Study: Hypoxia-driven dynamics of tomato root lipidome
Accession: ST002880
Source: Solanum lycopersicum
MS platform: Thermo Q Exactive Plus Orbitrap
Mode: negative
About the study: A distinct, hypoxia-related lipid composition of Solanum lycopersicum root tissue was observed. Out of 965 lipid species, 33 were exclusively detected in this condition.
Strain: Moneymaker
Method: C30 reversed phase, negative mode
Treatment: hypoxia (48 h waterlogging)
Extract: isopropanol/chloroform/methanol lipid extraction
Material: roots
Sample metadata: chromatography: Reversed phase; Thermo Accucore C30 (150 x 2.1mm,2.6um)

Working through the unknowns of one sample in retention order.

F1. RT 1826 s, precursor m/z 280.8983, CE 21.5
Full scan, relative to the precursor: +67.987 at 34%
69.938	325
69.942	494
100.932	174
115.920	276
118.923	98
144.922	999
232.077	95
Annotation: Reads as inorganic or metal-containing ion.

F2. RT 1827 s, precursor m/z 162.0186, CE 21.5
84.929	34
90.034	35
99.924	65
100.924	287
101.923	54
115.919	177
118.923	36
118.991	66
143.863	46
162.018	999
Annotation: Reads as inorganic or metal-containing ion.

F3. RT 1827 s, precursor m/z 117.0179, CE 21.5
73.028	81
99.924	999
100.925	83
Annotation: Reads as inorganic or metal-containing ion. This scan alone may not settle the call. The spectrum may be mixed.

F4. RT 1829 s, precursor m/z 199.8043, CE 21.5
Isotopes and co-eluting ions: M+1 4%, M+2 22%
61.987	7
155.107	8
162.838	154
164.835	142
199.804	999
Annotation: Reads as inorganic or metal-containing ion. This scan alone may not settle the call.

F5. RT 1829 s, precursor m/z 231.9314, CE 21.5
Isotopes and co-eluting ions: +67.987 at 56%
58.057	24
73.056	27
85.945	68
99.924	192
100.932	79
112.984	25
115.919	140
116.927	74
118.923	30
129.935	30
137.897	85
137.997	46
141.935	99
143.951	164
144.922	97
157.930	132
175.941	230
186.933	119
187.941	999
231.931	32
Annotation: Reads as inorganic or metal-containing ion.

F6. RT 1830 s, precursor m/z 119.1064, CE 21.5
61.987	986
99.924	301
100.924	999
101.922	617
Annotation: Reads as inorganic or metal-containing ion. This scan alone may not settle the call. The spectrum may be mixed.

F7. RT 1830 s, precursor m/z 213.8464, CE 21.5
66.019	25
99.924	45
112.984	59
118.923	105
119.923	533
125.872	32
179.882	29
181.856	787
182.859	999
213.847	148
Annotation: Reads as inorganic or metal-containing ion. The spectrum may be mixed.

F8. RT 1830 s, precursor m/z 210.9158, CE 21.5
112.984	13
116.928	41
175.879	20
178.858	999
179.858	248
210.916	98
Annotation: Reads as inorganic or metal-containing ion. The spectrum may be mixed.

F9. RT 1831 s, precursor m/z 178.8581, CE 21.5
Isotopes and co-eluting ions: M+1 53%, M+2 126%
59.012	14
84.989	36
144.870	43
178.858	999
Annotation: Reads as inorganic or metal-containing ion. This scan alone may not settle the call.

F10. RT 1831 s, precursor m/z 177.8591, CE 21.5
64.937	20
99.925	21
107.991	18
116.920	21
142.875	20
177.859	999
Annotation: Reads as inorganic or metal-containing ion.

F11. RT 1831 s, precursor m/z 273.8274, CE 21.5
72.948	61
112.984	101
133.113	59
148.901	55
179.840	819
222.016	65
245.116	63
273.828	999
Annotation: Reads as inorganic or metal-containing ion.

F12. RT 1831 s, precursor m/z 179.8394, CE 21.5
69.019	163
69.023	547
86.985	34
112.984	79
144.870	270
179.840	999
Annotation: Reads as inorganic or metal-containing ion. This scan alone may not settle the call. The spectrum may be mixed.

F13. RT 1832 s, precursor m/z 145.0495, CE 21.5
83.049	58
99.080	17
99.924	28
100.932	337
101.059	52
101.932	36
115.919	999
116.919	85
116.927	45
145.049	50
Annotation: Reads as inorganic or metal-containing ion. The spectrum may be mixed.

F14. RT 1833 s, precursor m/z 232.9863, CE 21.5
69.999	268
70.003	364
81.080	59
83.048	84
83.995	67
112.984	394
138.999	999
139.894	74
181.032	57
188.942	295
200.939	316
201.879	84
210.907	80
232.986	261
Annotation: Reads as inorganic or metal-containing ion. This scan alone may not settle the call. The spectrum may be mixed.

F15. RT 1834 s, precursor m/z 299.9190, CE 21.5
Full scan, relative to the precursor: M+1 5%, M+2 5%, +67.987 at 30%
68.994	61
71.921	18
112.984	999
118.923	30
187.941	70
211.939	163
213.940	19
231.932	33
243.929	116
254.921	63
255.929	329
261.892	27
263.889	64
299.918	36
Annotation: Reads as inorganic or metal-containing ion.

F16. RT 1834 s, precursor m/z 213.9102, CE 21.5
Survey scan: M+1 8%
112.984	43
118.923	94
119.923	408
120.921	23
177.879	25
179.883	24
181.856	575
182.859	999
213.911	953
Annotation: Reads as inorganic or metal-containing ion.

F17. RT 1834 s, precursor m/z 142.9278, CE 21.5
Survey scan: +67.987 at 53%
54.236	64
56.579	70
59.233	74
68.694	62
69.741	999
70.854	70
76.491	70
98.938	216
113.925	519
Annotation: Reads as inorganic or metal-containing ion. This scan alone may not settle the call.

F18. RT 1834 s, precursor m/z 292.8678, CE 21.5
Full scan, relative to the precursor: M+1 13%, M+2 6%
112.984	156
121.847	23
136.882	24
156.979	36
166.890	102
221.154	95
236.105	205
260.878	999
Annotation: Reads as inorganic or metal-containing ion.

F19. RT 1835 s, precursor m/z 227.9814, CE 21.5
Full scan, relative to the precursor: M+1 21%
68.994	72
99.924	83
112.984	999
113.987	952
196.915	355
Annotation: Reads as inorganic or metal-containing ion.
